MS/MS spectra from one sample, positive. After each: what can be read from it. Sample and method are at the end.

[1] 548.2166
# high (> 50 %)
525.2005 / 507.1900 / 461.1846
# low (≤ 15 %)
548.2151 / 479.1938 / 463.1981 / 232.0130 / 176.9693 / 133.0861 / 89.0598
By mass alone: 133.0861 C6H13O3+, 89.0598 C4H9O2+. Energy setting: 20.

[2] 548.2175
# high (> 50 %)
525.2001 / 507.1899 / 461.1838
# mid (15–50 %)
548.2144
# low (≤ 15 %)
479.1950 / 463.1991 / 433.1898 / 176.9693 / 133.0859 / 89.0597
By mass alone: 133.0859 C6H13O3+, 89.0597 C4H9O2+. Energy setting: 20.

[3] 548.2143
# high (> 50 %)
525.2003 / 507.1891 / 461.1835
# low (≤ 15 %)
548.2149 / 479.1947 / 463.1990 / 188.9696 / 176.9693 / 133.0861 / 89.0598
By mass alone: 133.0861 C6H13O3+, 89.0598 C4H9O2+. Energy setting: 20.

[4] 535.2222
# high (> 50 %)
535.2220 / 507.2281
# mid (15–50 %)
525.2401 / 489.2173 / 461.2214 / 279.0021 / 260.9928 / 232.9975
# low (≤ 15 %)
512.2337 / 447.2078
Ranked ion formulas (unconfirmed): C21H41N2NaO8PS+ (64% of fragment height); C25H35N4O7S+ (56% of fragment height). Mass differences fit CO to 507.2281, CH2O2 to 489.2173, C2H2O3 to 461.2214. Energy setting: 20.

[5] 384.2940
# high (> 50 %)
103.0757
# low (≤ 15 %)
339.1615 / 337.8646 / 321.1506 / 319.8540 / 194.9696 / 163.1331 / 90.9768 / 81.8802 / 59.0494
By mass alone: 163.1331 C8H19O3+, 103.0757 C5H11O2+, 59.0494 C3H7O+. Energy setting: 20.

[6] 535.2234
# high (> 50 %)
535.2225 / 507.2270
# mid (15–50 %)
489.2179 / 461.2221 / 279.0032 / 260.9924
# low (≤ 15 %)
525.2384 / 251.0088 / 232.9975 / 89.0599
Ranked ion formulas (unconfirmed): C24H41O9P2+ (70% of fragment height). Mass differences fit CH2O2 to 489.2179, C2H2O3 to 461.2221. By mass alone: 89.0599 C4H9O2+. Energy setting: 20.

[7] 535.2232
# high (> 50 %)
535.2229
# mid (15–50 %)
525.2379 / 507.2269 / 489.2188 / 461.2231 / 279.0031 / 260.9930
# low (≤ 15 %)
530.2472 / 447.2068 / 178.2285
Ranked ion formulas (unconfirmed): C24H41O9P2+ (50% of fragment height). Mass differences fit CH2O2 to 489.2188, C2H2O3 to 461.2231. Energy setting: 20.

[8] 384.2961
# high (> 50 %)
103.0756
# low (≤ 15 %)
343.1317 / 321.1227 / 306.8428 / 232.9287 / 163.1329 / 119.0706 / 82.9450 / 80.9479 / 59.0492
Best ion formula, uncertain: C18H42NO7+. Energy setting: 20.
Annotated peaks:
  59.0492 C3H7O+
  103.0756 C5H11O2+
  163.1329 C8H19O3+
Structure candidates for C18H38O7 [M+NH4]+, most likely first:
  CCCCOCCOCCOCOCOCCOCCOCCCC (in silico) 0.16
  something else 0.84

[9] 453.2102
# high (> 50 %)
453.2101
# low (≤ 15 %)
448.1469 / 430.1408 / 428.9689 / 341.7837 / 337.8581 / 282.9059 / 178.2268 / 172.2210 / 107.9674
Best ion formula, uncertain: C18H38KO10+. Another ion of the same compound would help confirm this. Energy setting: 20.

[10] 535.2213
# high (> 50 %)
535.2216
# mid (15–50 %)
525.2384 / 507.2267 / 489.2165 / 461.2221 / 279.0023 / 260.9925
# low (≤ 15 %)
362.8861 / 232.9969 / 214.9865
Mass differences fit CO to 507.2267, CH2O2 to 489.2165, C2H2O3 to 461.2221. Energy setting: 20.

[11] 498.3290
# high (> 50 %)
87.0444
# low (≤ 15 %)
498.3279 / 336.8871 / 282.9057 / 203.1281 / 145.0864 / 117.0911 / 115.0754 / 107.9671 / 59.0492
C23H48NO10+; most likely C23H44O10 as [M+NH4]+. No structure assigned. Energy setting: 20.
Annotated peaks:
  59.0492 C3H7O+
  87.0444 C4H7O2+
  117.0911 C6H13O2+
  203.1281 C10H19O4+
  498.3279 C23H48NO10+ precursor
Structure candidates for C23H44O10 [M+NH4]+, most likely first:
  CC(COC(C)COC(C)COC(C)COC(C)COC(C)COC(C)COC=O)OC=O (in silico) 0.17
  something else 0.83

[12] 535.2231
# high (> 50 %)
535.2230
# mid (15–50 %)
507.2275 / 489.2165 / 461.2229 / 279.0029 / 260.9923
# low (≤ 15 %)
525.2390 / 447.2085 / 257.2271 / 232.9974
Ranked ion formulas (unconfirmed): C25H35N4O7S+ (64% of fragment height). Mass differences fit CO to 507.2275, C2H2O3 to 461.2229. Energy setting: 20.

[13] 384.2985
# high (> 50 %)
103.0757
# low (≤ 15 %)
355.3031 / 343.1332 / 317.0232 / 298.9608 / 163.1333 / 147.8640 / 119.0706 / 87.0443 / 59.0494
By mass alone: 163.1333 C8H19O3+, 103.0757 C5H11O2+. Energy setting: 20.

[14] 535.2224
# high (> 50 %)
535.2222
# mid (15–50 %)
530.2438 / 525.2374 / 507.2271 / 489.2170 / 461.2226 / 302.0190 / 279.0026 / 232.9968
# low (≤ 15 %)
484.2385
Mass differences fit CO to 507.2271, CH2O2 to 489.2170, C2H2O3 to 461.2226. Energy setting: 20.

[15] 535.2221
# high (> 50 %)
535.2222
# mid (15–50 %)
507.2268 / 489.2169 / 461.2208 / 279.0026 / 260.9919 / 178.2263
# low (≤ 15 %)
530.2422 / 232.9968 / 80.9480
Mass differences fit CO to 507.2268, CH2O2 to 489.2169, C2H2O3 to 461.2208. Energy setting: 20.

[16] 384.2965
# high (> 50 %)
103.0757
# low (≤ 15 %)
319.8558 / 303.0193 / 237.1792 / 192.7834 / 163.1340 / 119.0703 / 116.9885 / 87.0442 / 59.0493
C18H42NO7+; most likely C18H38O7 as [M+NH4]+. No structure assigned. Likely class: Organooxygen compounds. A better scan would help confirm this. Energy setting: 20.
Annotated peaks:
  59.0493 C3H7O+
  87.0442 C4H7O2+
  103.0757 C5H11O2+
  119.0703 C5H11O3+
  163.1340 C8H19O3+

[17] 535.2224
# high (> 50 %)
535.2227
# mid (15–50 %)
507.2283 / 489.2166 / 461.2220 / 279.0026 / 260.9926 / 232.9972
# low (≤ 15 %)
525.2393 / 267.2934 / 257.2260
Ranked ion formulas (unconfirmed): C21H41N2NaO8PS+ (73% of fragment height). Mass differences fit CO to 507.2283, CH2O2 to 489.2166, C2H2O3 to 461.2220. Energy setting: 20.

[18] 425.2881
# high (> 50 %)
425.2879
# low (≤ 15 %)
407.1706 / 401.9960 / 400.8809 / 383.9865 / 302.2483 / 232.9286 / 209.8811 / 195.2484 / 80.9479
Best ion formula, uncertain: C22H42NaO6+. A better scan would help confirm this. Energy setting: 20.

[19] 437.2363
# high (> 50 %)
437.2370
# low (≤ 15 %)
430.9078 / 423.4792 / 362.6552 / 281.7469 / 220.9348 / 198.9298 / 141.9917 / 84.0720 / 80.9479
Best ion formula, uncertain: C18H38NaO10+. Another ion of the same compound would help confirm this. Energy setting: 20.

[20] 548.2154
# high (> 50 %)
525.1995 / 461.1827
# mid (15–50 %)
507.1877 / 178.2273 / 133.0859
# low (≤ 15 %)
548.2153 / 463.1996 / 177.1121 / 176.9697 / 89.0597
By mass alone: 133.0859 C6H13O3+, 89.0597 C4H9O2+. Often a marker: 133.0859 (polyethylene glycol unit); isomers are possible. Energy setting: 20.

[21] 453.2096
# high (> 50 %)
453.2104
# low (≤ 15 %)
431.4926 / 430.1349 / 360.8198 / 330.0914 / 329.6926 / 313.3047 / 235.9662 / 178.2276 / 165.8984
Best ion formula, uncertain: C18H38KO10+. Another ion of the same compound would help confirm this. Energy setting: 20.

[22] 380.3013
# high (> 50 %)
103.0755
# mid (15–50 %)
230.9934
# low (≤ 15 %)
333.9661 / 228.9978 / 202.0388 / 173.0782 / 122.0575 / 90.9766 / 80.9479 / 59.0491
Best ion formula, uncertain: C19H42NO6+. Energy setting: 20.
Annotated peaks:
  59.0491 C3H7O+
  103.0755 C5H11O2+

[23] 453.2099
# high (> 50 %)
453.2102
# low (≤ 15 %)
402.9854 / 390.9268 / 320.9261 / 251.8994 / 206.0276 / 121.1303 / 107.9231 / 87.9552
The ion is C18H38KO10+. Another ion of the same compound would help confirm this. Energy setting: 20.

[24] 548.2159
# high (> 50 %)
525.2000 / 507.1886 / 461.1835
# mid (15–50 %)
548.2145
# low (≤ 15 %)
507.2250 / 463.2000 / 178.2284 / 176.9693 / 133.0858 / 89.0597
By mass alone: 133.0858 C6H13O3+, 89.0597 C4H9O2+. Energy setting: 20.

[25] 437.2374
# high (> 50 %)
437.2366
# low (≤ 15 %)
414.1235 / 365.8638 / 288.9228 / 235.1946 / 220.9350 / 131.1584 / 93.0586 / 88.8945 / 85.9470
Best ion formula, uncertain: C18H38NaO10+. Another ion of the same compound would help confirm this. Energy setting: 20.

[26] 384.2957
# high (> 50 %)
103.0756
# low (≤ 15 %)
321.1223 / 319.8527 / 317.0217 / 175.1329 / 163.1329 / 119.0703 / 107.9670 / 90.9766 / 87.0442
Best ion formula, uncertain: C18H42NO7+. Energy setting: 20.
Annotated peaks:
  103.0756 C5H11O2+
  119.0703 C5H11O3+
  163.1329 C8H19O3+
Structure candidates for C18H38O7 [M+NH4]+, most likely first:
  CCCCOCCOCCOCOCOCCOCCOCCCC (in silico) 0.16
  something else 0.84

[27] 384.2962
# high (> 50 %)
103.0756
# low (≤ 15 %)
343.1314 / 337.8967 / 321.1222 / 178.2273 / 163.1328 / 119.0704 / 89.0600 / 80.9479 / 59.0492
Best ion formula, uncertain: C18H42NO7+. Energy setting: 20.
Annotated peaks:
  103.0756 C5H11O2+
  119.0704 C5H11O3+
  163.1328 C8H19O3+
Structure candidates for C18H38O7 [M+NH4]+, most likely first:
  CCCCOCCOCCOCOCOCCOCCOCCCC (in silico) 0.16
  something else 0.84

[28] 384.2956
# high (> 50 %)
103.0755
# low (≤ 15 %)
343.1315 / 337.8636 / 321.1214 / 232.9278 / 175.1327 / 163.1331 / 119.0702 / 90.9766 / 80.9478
Best ion formula, uncertain: C18H42NO7+. Energy setting: 20.
Annotated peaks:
  103.0755 C5H11O2+
  119.0702 C5H11O3+
  163.1331 C8H19O3+
Structure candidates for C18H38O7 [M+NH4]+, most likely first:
  CCCCOCCOCCOCOCOCCOCCOCCCC (in silico) 0.16
  something else 0.84

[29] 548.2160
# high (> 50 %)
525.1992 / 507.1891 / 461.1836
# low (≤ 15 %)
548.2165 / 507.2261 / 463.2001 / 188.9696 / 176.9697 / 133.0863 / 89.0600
By mass alone: 133.0863 C6H13O3+, 89.0600 C4H9O2+. Energy setting: 20.

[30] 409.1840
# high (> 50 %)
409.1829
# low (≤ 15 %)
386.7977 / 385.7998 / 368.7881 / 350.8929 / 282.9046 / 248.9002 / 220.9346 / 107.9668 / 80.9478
The ion is C16H34KO9+. Another ion of the same compound would help confirm this. Energy setting: 20.

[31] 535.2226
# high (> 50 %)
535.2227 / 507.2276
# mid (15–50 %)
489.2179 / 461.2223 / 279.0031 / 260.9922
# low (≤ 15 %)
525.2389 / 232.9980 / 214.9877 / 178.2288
Ranked ion formulas (unconfirmed): C25H35N4O7S+ (59% of fragment height). Mass differences fit CO to 507.2276, CH2O2 to 489.2179, C2H2O3 to 461.2223. Energy setting: 20.

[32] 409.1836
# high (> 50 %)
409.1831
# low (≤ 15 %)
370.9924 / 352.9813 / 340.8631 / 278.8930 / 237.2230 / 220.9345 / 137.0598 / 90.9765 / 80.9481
The ion is C16H34KO9+. Another ion of the same compound would help confirm this. Energy setting: 20.

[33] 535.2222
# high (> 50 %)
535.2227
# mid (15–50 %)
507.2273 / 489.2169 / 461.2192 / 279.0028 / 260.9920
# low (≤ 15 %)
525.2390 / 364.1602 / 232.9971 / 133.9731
Mass differences fit CO to 507.2273, CH2O2 to 489.2169. Energy setting: 20.

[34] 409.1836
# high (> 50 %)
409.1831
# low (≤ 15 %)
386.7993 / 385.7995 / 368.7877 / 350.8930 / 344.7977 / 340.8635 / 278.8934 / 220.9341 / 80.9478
The ion is C16H34KO9+. Another ion of the same compound would help confirm this. Energy setting: 20.

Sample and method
Species named by the depositors: Homo sapiens
Dataset: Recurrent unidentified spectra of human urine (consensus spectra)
